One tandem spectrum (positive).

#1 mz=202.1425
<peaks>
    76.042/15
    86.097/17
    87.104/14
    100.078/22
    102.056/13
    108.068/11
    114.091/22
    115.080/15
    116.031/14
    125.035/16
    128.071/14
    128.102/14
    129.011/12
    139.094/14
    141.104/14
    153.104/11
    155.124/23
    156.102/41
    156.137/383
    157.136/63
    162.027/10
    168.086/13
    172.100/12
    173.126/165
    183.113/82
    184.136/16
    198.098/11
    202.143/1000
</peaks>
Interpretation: C10H20NO3+; most likely C10H19NO3 as [M+H]+. No structure assigned. Elutes at 0.8 min.
Annotated peaks: 86.097: C5H12N+ | 114.091: C6H12NO+ (loss of C4H8O2) | 156.102: C8H14NO2+ (loss of C2H6O) | 156.137: C9H18NO+ (loss of CH2O2) | 202.143: C10H20NO3+ precursor

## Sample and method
Source: Staphylococcus epidermidis
Instrument: maXis
Setting: healthy human skin isolate
Extract: methanol
Medium: Tryptic Soy Broth
Material: bacterial culture supernatant extract
Data set: Staphylococcus healthy skin isolates
